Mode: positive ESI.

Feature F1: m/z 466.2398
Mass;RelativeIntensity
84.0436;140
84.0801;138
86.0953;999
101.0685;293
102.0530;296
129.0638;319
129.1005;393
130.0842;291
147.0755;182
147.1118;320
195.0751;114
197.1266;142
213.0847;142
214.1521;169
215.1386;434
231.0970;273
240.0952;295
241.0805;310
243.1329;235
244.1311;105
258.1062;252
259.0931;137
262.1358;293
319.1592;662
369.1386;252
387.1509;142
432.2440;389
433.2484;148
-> By mass alone: 102.0530 C4H8NO2+, 86.0953 C5H12N+, 84.0801 C5H10N+, 84.0436 C4H6NO+. Formula: undetermined. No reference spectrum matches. tR 160 s.

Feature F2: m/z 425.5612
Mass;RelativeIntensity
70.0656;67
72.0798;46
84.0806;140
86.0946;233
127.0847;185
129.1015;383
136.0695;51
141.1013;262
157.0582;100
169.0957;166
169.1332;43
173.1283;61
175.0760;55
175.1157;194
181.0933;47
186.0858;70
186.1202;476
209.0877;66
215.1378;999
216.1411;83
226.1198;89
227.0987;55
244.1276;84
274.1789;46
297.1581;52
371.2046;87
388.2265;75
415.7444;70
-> By mass alone: 141.1013 C7H13N2O+, 129.1015 C6H13N2O+, 86.0946 C5H12N+, 84.0806 C5H10N+. Formula: undetermined. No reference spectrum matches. tR 165 s.

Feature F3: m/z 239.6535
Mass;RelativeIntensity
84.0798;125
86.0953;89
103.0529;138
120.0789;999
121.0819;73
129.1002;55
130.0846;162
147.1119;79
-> Formula: undetermined. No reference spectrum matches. tR 166 s.

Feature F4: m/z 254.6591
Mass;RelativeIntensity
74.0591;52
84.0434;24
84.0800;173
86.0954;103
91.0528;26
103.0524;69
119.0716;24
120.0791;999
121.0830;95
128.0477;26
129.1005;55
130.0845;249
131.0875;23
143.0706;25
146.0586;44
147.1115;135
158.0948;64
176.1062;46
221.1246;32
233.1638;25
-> Formula: undetermined. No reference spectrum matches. tR 170 s.

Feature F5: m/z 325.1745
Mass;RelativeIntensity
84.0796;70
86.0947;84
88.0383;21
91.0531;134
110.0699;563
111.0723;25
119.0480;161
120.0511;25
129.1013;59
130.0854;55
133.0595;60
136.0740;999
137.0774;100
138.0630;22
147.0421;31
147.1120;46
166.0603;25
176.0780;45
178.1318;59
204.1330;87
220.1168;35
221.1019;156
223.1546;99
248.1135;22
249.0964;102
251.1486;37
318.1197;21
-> Tentative composition C16H25N2O5+. Confidence 0.54. tR 170 s.
Ranked candidates for C16H24N2O5 [M+H]+: CC(C)CC(NC(=O)C(O)C(N)Cc1ccc(O)cc1)C(=O)O: 13% | not listed: 87%
Fragment ions: 84.0796: C5H10N+ | 86.0947: C5H12N+ | 91.0531: C7H7+ | 119.0480: C8H7O+ | 129.1013: C6H13N2O+ | 130.0854: C6H12NO2+ | 133.0595: C4H9N2O3+ | 136.0740: C8H10NO+ | 147.1120: C6H15N2O2+ | 221.1019: C12H15NO3+• | 249.0964: C13H15NO4+•

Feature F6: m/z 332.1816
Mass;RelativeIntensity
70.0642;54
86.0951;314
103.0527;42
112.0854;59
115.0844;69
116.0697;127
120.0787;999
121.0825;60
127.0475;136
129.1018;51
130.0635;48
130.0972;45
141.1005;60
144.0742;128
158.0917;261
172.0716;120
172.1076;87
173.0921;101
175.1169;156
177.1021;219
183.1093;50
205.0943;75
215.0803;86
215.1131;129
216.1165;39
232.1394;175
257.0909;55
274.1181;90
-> By mass alone: 144.0742 C5H10N3O2+, 129.1018 C6H13N2O+, 116.0697 C5H10NO2+, 115.0844 C5H11N2O+, 112.0854 C5H10N3+, 86.0951 C5H12N+, 70.0642 C4H8N+. Tentative formulas, best first: C14H26N3O6+ (score 0.15, explains 80%). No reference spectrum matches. tR 171 s.

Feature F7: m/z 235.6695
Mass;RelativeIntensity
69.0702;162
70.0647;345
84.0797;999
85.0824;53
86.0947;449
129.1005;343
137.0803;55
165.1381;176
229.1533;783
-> Formula: undetermined. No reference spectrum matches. tR 176 s.

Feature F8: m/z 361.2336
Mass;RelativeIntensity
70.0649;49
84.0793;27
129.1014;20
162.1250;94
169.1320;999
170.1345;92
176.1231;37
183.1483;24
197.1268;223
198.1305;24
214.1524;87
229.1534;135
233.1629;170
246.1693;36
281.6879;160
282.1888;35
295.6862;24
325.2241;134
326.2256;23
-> Tentative formulas, best first: C17H33N2O6+ (score 0.14, explains 57%). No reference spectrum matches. tR 177 s.

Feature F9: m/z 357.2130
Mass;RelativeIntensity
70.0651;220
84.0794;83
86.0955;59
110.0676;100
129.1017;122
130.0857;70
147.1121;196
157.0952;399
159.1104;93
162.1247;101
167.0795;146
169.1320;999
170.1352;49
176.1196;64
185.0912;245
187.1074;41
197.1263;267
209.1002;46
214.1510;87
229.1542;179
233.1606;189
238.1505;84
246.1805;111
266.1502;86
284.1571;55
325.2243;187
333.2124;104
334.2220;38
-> Tentative composition C16H29N4O5+. Confidence 0.56. tR 177 s.
Fragment ions: 70.0651: C4H8N+ | 84.0794: C5H10N+ | 86.0955: C5H12N+ | 129.1017: C6H13N2O+ | 130.0857: C6H12NO2+ | 147.1121: C6H15N2O2+ | 157.0952: C7H13N2O2+ | 159.1104: C7H15N2O2+ | 167.0795: C8H11N2O2+ | 169.1320: C9H17N2O+ | 185.0912: C8H13N2O3+ | 197.1263: C10H17N2O2+ | 209.1002: C9H13N4O2+ | 229.1542: C14H19N3+• | 284.1571: C13H22N3O4+ loss of C3H7NO

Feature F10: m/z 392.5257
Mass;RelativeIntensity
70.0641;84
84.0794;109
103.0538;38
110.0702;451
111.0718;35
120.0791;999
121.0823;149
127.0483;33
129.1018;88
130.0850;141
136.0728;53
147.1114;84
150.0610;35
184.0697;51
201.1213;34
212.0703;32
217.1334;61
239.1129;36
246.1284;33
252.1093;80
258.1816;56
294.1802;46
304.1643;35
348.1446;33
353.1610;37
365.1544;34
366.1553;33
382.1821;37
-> By mass alone: 129.1018 C6H13N2O+, 120.0791 C8H10N+, 84.0794 C5H10N+, 70.0641 C4H8N+. Formula: undetermined. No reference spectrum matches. tR 177 s.

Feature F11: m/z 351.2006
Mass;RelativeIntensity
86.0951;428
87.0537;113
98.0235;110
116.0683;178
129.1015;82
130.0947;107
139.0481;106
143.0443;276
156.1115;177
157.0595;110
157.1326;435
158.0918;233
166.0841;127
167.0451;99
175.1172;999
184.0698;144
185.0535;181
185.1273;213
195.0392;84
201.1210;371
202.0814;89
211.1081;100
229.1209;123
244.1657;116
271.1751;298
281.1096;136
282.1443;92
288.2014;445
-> By mass alone: 157.1326 C8H17N2O+, 139.0481 C6H7N2O2+, 129.1015 C6H13N2O+, 98.0235 C4H4NO2+, 87.0537 C3H7N2O+, 86.0951 C5H12N+. Formula: undetermined. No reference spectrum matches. tR 178 s.

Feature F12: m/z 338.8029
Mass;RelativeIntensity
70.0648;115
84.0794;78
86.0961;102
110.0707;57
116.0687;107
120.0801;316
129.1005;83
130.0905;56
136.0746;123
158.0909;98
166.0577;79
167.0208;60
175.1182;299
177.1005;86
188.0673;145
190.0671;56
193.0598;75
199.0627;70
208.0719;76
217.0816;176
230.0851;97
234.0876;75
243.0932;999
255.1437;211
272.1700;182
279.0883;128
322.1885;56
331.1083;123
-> By mass alone: 120.0801 C8H10N+, 116.0687 C5H10NO2+, 86.0961 C5H12N+, 84.0794 C5H10N+, 70.0648 C4H8N+. Formula: undetermined. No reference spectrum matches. tR 180 s.

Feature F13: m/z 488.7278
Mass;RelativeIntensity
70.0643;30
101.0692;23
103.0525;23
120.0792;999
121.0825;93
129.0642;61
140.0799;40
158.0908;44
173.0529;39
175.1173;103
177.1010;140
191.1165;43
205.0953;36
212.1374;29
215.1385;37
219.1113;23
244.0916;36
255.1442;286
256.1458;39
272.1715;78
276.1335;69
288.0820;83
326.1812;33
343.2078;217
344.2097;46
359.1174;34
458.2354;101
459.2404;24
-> By mass alone: 129.0642 C5H9N2O2+, 120.0792 C8H10N+. Formula: undetermined. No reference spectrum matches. tR 181 s.

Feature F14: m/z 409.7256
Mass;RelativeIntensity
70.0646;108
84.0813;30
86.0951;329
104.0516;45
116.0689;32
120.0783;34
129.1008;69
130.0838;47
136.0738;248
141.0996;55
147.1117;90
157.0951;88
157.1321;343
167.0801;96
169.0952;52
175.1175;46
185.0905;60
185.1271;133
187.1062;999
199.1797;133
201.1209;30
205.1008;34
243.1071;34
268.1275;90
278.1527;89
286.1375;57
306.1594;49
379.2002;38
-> By mass alone: 86.0951 C5H12N+, 70.0646 C4H8N+. Formula: undetermined. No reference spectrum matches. tR 181 s.

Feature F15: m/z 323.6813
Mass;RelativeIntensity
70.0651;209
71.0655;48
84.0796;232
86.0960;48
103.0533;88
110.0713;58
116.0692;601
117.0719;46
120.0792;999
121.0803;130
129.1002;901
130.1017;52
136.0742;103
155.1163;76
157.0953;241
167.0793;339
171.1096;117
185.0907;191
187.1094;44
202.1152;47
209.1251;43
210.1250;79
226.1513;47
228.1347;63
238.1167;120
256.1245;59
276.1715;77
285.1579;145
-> By mass alone: 120.0792 C8H10N+, 116.0692 C5H10NO2+, 103.0533 C8H7+, 84.0796 C5H10N+, 70.0651 C4H8N+. Formula: undetermined. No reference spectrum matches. tR 182 s.

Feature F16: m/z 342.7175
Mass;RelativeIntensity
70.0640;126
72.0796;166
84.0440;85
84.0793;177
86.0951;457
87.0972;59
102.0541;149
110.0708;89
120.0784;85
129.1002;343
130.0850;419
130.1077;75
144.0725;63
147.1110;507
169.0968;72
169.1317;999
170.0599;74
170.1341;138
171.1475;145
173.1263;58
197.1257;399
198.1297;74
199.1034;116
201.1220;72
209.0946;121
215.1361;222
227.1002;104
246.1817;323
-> By mass alone: 102.0541 C4H8NO2+, 86.0951 C5H12N+, 84.0793 C5H10N+, 84.0440 C4H6NO+, 72.0796 C4H10N+, 70.0640 C4H8N+. Formula: undetermined. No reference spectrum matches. tR 184 s.

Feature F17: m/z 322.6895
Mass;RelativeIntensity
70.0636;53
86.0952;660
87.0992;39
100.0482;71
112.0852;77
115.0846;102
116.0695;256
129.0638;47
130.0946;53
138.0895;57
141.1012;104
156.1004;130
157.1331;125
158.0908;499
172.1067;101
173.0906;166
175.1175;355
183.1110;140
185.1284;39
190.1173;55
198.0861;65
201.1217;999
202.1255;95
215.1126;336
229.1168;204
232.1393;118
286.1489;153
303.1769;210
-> By mass alone: 116.0695 C5H10NO2+, 115.0846 C5H11N2O+, 112.0852 C5H10N3+, 86.0952 C5H12N+, 70.0636 C4H8N+. Formula: undetermined. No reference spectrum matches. tR 186 s.

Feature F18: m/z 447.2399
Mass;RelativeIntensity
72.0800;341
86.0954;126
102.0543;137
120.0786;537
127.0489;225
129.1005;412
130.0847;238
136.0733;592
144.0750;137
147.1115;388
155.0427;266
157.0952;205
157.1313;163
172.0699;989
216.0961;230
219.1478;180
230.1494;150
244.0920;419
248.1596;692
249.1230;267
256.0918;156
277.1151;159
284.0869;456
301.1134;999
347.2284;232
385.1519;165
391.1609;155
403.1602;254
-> By mass alone: 144.0750 C5H10N3O2+, 127.0489 C5H7N2O2+, 102.0543 C4H8NO2+, 86.0954 C5H12N+, 72.0800 C4H10N+. Formula: undetermined. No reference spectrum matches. tR 186 s.

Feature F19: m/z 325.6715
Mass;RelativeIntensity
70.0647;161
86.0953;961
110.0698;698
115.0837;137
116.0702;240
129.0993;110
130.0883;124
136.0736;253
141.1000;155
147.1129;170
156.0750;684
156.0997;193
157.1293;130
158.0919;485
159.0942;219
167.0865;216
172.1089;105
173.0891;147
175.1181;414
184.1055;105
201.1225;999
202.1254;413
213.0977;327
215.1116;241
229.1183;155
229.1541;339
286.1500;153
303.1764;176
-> By mass alone: 116.0702 C5H10NO2+, 110.0698 C5H8N3+, 86.0953 C5H12N+, 70.0647 C4H8N+. Formula: undetermined. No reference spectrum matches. tR 187 s.

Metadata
Source given for the study: food metagenome
MS platform: maXis
Method: dilution 10x
Material: usipa (boiled maize flour)
Data set: GFOP - subsets - Qemistree
